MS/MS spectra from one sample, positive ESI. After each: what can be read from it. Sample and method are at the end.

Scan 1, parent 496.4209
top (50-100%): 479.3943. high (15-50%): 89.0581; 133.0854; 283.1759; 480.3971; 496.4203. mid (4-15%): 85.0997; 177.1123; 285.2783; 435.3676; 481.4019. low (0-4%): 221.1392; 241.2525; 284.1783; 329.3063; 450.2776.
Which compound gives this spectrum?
Tentatively 3,6,9,12,15,18-Hexaoxadotriacontan-1-ol, CCCCCCCCCCCCCCOCCOCCOCCOCCOCCOCCO or a related isomer (C26H54O7, [M+NH4]+). Confidence 0.67. Eluted at 7.1 min.
Peak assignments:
- 283.1759 C12H27O7+
- 435.3676 C24H51O6+
- 479.3943 C26H55O7+
- 496.4203 C26H58NO7+ (precursor)
Chance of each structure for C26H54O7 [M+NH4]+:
- 0.67 3,6,9,12,15,18-Hexaoxadotriacontan-1-ol, CCCCCCCCCCCCCCOCCOCCOCCOCCOCCOCCO
- 0.33 none of these

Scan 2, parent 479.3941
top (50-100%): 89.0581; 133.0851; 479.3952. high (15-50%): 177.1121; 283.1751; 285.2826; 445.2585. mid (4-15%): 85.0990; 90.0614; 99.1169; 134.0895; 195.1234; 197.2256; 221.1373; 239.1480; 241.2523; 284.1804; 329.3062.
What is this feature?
Ion C26H55O7+, likely [M+H]+ of C26H54O7; structure open. Likely class: Organooxygen compounds. Confidence 0.98. Eluted at 7.1 min.
Peak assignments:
- 99.1169 C7H15+
- 197.2256 C14H29+
- 239.1480 C10H23O6+
- 241.2523 C16H33O+
- 283.1751 C12H27O7+
- 479.3952 C26H55O7+ (precursor)
Chance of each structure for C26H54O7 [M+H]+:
- 0.47 3,6,9,12,15,18-Hexaoxadotriacontan-1-ol, CCCCCCCCCCCCCCOCCOCCOCCOCCOCCOCCO
- 0.53 none of these

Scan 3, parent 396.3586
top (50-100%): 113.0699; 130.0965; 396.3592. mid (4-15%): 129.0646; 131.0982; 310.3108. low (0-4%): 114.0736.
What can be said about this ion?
Ion formula probably C23H46N3O2+. A better scan would help confirm this. Confidence 0.79. Eluted at 7.2 min.
Peak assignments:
- 113.0699 C5H9N2O+
- 130.0965 C5H12N3O+
- 310.3108 C20H40NO+
- 396.3592 C23H46N3O2+ (precursor)

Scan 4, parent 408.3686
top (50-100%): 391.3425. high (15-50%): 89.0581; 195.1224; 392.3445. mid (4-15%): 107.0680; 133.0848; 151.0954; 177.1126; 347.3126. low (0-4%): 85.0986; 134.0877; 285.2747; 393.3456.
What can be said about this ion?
Ion formula probably C22H50NO5+. This ion alone may not settle the call. Confidence 0.73. Eluted at 7.2 min.
Peak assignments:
- 151.0954 C6H15O4+
- 195.1224 C8H19O5+
- 391.3425 C22H47O5+

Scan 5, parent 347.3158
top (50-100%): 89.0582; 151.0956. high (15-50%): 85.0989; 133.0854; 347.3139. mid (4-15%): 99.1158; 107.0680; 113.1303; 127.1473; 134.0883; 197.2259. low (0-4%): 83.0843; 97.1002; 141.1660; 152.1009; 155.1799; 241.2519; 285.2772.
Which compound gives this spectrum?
Ion C20H43O4+, likely [M+H]+ of C20H42O4; structure open. A better scan would help confirm this. Confidence 0.85. Eluted at 7.2 min.
Peak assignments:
- 99.1158 C7H15+
- 127.1473 C9H19+
- 151.0956 C6H15O4+
- 197.2259 C14H29+
- 347.3139 C20H43O4+ (precursor)
Chance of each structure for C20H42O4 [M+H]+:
- 0.34 2-[2-(2-tetradecoxyethoxy)ethoxy]ethanol, CCCCCCCCCCCCCCOCCOCCOCCO
- 0.03 2-[2-(2-tetradecan-5-yloxyethoxy)ethoxy]ethanol, CCCCCCCCCC(CCCC)OCCOCCOCCO
- 0.63 none of these

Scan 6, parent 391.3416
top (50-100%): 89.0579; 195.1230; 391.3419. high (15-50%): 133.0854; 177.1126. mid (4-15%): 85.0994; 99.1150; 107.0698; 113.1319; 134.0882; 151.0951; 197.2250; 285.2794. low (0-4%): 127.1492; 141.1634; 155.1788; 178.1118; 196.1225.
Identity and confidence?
Ion C22H47O5+, likely [M+H]+ of C22H46O5; structure open. A better scan would help confirm this. Confidence 0.77. Eluted at 7.2 min.
Peak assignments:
- 107.0698 C4H11O3+
- 113.1319 C8H17+
- 141.1634 C10H21+
- 155.1788 C11H23+
- 195.1230 C8H19O5+
- 285.2794 C18H37O2+
- 391.3419 C22H47O5+ (precursor)
Chance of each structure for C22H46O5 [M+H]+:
- 0.27 2-[2-[2-(2-tetradecoxyethoxy)ethoxy]ethoxy]ethanol, CCCCCCCCCCCCCCOCCOCCOCCOCCO
- 0.05 2-[2-[2-(2-tetradecan-6-yloxyethoxy)ethoxy]ethoxy]ethanol, CCCCCCCCC(CCCCC)OCCOCCOCCOCCO
- 0.05 1-[2-[2-[2-(2-hexoxyethoxy)ethoxy]ethoxy]ethoxy]octane, CCCCCCCCOCCOCCOCCOCCOCCCCCC
- 0.04 1-[2-[2-[2-(2-heptoxyethoxy)ethoxy]ethoxy]ethoxy]heptane, CCCCCCCOCCOCCOCCOCCOCCCCCCC
- 0.03 2-[2-[2-(2-tetradecan-4-yloxyethoxy)ethoxy]ethoxy]ethanol, CCCCCCCCCCC(CCC)OCCOCCOCCOCCO
- 0.56 none of these

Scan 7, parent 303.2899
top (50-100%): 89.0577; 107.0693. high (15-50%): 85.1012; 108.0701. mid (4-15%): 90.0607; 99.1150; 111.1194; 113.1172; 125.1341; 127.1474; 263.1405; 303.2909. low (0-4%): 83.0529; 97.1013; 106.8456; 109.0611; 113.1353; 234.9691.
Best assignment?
Ion formula probably C18H39O3+. A better scan would help confirm this. Confidence 0.77. Eluted at 7.2 min.
Peak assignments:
- 85.1012 C6H13+
- 107.0693 C4H11O3+
- 127.1474 C9H19+
- 303.2909 C18H39O3+ (precursor)
Chance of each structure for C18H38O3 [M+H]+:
- 0.10 2-(2-tetradecoxyethoxy)ethanol, CCCCCCCCCCCCCCOCCOCCO
- 0.06 2-methoxy-3-tetradecoxypropan-1-ol, CCCCCCCCCCCCCCOCC(CO)OC
- 0.05 2-(2-tetradecan-4-yloxyethoxy)ethanol, CCCCCCCCCCC(CCC)OCCOCCO
- 0.03 2-(2-tetradecan-7-yloxyethoxy)ethanol, CCCCCCCC(CCCCCC)OCCOCCO
- 0.03 2-[2-(8-ethyldodecan-6-yloxy)ethoxy]ethanol, CCCCCC(CC(CC)CCCC)OCCOCCO
- 0.73 none of these

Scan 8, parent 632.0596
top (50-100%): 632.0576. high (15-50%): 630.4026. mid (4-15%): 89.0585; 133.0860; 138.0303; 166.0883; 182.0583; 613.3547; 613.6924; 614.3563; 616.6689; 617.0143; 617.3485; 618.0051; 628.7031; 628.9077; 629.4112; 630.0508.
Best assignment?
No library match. Formula: undetermined. Small ions: 133.0860 C6H13O3+. Often a marker: 133.0860 (polyethylene glycol unit); isomers are possible. Eluted at 7.2 min.

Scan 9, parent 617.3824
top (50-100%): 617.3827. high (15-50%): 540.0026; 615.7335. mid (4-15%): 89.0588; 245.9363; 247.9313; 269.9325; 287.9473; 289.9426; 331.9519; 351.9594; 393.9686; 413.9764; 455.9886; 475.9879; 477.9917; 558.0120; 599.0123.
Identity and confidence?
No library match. Formula: undetermined. Small ions: 89.0588 C4H9O2+. Often a marker: 89.0588 (polyethylene glycol unit); isomers are possible. Eluted at 7.2 min.

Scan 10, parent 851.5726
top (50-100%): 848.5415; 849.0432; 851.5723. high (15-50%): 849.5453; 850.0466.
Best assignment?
Ion formula probably C42H84NaO15+. This ion alone may not settle the call. Eluted at 7.3 min.

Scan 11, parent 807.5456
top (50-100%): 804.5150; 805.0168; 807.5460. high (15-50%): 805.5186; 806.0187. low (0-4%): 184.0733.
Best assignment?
Ion formula probably C40H80NaO14+. This ion alone may not settle the call. Eluted at 7.3 min.

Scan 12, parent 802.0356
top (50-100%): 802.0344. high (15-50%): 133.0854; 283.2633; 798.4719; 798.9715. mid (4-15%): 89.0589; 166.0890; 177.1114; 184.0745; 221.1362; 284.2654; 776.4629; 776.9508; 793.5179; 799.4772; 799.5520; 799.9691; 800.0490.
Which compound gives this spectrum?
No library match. Formula: undetermined. Small ions: 89.0589 C4H9O2+. Often a marker: 89.0589 (polyethylene glycol unit); isomers are possible. Eluted at 7.3 min.

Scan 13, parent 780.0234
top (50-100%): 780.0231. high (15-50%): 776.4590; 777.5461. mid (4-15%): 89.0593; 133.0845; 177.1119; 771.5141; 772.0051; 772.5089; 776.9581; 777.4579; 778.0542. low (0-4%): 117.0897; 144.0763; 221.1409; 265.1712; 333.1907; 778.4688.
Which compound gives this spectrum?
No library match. Formula: undetermined. Small ions: 144.0763 C5H10N3O2+, 89.0593 C4H9O2+. Often a marker: 89.0593 (polyethylene glycol unit); isomers are possible. Eluted at 7.3 min.

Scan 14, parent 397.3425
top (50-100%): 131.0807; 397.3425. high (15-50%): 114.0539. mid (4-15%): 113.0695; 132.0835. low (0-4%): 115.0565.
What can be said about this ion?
Ion formula probably C26H46NaO+. May be an in-source fragment. Much of the strong signal is not assigned to this ion. Eluted at 7.3 min.

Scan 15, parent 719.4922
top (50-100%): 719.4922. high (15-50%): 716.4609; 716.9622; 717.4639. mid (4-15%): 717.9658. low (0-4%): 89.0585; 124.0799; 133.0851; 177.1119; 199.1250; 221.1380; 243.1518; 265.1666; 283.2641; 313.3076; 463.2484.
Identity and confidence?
Ion formula probably C36H72NaO12+. Eluted at 7.3 min.

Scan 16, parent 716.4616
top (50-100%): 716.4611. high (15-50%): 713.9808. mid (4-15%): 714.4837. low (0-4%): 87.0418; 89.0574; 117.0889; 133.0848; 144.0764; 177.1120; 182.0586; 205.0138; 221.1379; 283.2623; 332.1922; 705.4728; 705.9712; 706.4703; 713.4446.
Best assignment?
Ion formula probably C34H70NO12S+. A better scan would help confirm this. Eluted at 7.4 min.

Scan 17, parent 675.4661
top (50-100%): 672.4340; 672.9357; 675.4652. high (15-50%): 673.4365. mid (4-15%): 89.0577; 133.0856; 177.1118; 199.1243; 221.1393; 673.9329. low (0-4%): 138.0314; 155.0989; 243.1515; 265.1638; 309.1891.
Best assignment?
Ion formula probably C34H68NaO11+. Much of the strong signal is not assigned to this ion. Eluted at 7.4 min.

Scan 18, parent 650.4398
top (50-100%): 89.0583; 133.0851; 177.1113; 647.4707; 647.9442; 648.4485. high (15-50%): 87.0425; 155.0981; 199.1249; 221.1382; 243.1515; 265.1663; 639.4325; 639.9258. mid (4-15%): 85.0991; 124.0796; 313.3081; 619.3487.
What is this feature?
Ion formula probably C33H65NO9P+. A better scan would help confirm this. Eluted at 7.4 min.

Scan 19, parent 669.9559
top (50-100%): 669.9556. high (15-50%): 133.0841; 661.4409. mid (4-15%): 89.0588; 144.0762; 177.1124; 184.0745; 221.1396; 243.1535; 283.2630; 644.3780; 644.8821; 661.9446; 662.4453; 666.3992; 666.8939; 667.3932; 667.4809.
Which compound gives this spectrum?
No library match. Formula: undetermined. Small ions: 144.0762 C5H10N3O2+, 89.0588 C4H9O2+. Often a marker: 89.0588 (polyethylene glycol unit); isomers are possible. Eluted at 7.4 min.

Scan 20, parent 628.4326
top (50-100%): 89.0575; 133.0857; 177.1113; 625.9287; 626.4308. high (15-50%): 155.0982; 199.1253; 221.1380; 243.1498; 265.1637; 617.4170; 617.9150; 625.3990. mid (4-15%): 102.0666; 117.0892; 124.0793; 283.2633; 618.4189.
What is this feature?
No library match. Formula: undetermined. Small ions: 133.0857 C6H13O3+. Often a marker: 133.0857 (polyethylene glycol unit); isomers are possible. Eluted at 7.4 min.

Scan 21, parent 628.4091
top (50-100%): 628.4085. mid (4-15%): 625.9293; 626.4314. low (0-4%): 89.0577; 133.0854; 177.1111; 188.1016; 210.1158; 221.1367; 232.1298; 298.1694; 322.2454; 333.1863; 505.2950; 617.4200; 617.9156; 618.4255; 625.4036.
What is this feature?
Ion formula probably C30H62NO10S+. A better scan would help confirm this. Eluted at 7.4 min.

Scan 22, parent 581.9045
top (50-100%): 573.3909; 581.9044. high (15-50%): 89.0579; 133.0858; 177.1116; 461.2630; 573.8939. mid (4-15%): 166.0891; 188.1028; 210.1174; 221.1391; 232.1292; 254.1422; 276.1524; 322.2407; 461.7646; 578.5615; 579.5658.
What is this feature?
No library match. Formula: undetermined. Small ions: 133.0858 C6H13O3+. Often a marker: 133.0858 (polyethylene glycol unit); isomers are possible. Eluted at 7.5 min.

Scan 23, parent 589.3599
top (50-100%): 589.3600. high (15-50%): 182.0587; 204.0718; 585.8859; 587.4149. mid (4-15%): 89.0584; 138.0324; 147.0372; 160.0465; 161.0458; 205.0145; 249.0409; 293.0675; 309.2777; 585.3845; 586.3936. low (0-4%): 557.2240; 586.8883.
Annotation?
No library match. Formula: undetermined. Eluted at 7.5 min.

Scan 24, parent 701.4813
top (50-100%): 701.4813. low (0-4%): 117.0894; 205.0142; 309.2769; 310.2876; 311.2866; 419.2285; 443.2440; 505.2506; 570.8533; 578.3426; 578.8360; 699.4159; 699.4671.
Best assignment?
Ion formula probably C36H70NaO11+. A better scan would help confirm this. Eluted at 7.5 min.

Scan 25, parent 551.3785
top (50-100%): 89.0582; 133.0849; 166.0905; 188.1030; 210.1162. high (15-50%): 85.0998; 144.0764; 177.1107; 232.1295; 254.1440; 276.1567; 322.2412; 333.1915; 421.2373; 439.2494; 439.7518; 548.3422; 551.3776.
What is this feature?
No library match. Formula: undetermined. Small ions: 144.0764 C5H10N3O2+. Eluted at 7.5 min.
